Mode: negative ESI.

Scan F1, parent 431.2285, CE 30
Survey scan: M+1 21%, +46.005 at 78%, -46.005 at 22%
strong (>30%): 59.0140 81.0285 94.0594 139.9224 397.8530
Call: Best ion formula, uncertain: C21H35O9-. This scan alone may not settle the call. Much of the strong signal is not assigned to this ion. Eluted at 26.5 min.

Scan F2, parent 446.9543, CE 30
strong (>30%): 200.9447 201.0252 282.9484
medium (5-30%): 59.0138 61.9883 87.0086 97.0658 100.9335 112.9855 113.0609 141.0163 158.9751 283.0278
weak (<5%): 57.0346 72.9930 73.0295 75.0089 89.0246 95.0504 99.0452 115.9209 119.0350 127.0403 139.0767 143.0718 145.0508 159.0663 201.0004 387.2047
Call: Reads as inorganic or metal-containing ion. This scan alone may not settle the call. Confidence 0.78. The spectrum may be mixed. Eluted at 26.5 min.

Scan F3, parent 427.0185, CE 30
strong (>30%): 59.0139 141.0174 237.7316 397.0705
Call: Likely salt cluster ion: C10H16O11Na5-. This scan alone may not settle the call. Confidence 0.91. The spectrum may be mixed. Eluted at 26.5 min.

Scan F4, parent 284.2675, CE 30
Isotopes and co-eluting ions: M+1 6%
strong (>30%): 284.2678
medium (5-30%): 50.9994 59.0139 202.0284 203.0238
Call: Best ion formula, uncertain: C18H35O2-. The selected precursor is its M+1 isotope peak. Eluted at 26.5 min.

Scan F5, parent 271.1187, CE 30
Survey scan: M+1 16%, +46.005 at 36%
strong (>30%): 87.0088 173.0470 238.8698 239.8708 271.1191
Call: Composition C13H19O6-; not identified further. This scan alone may not settle the call. Eluted at 26.5 min.

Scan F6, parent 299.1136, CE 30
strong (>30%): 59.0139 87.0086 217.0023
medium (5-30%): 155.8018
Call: Best ion formula, uncertain: C14H19O7-. This ion alone may not settle the call. Much of the strong signal is not assigned to this ion. The spectrum may be mixed. Eluted at 26.5 min.

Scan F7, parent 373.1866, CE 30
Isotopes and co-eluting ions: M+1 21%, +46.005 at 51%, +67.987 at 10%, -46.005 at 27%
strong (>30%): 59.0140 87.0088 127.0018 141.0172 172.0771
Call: Best ion formula, uncertain: C18H29O8-. Much of the strong signal is not assigned to this ion. Eluted at 26.6 min.

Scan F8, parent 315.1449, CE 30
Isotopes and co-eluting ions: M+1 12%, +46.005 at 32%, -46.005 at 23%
strong (>30%): 59.0139 [C2H3O2-]
medium (5-30%): 87.0087 [C3H3O3-] 155.8090 199.0944
Call: Best ion formula, uncertain: C15H23O7-. This scan alone may not settle the call. Confidence 0.73. Eluted at 26.5 min.

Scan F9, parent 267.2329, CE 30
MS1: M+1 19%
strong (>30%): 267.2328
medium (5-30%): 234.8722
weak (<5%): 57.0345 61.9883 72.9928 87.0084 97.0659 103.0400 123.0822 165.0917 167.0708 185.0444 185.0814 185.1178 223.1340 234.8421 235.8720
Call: Unknown. Eluted at 26.5 min.

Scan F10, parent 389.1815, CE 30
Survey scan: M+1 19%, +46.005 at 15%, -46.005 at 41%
strong (>30%): 59.0138 [C2H3O2-]
medium (5-30%): 196.0837 212.7616 226.1636 317.7236
Call: Best ion formula, uncertain: C18H29O9-. Confidence 0.72. Eluted at 26.5 min.

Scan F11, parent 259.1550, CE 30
strong (>30%): 52.0045 59.0140 [C2H3O2-] 87.0086 [C3H3O3-] 99.0452 [C5H7O2-] 144.0094 159.8580 234.9981
Call: Best ion formula, uncertain: C13H23O5-. Confidence 0.85. The spectrum may be mixed. Eluted at 26.5 min.

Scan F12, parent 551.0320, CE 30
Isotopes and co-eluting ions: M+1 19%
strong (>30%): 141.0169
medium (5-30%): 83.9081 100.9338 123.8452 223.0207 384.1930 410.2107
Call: Likely salt cluster ion: C14H21O14Na6-. This scan alone may not settle the call. Confidence 0.92. Eluted at 26.5 min.

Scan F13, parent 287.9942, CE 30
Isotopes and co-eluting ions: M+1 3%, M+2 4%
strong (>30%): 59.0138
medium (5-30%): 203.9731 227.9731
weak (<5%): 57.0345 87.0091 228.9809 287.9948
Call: Tentative formulas, best first: C6H11NO8PS-, score 0.54. Top candidate: [M-H]- of C6H12NO8PS. If C6H11NO8PS-: peaks explained: 227.9731 C4H7NO6PS-, 203.9731 C2H7NO6PS-, 59.0138 C2H3O2-. Losses from the precursor: C2H4O2 to 227.9731. Eluted at 26.5 min.

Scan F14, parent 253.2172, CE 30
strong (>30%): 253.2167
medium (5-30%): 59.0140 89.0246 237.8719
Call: Composition C16H29O2-; not identified further. This scan alone may not settle the call. The spectrum may be mixed. Eluted at 26.5 min.

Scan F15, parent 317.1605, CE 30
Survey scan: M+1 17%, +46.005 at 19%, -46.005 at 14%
strong (>30%): 59.0139 [C2H3O2-] 87.0088 [C3H3O3-] 99.0455 [C5H7O2-] 282.9083 317.1598 [C15H25O7- precursor]
medium (5-30%): 235.0913
Call: Best ion formula, uncertain: C15H25O7-. Confidence 0.72. Eluted at 26.5 min.

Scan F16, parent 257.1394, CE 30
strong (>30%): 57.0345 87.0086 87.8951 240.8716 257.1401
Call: Composition C13H21O5-; not identified further. This scan alone may not settle the call. The spectrum may be mixed. Eluted at 26.5 min.

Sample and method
Source: Caenorhabditis elegans
Acquired on: Thermo Orbitrap ID-X Tribrid
Genotype: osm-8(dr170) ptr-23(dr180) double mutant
Material: whole worms (day 1 adults)
Method: negative mode lipidomics, C18
Time: day 1 adult
Medium: NGM plates with OP50, 51 mM NaCl
Sample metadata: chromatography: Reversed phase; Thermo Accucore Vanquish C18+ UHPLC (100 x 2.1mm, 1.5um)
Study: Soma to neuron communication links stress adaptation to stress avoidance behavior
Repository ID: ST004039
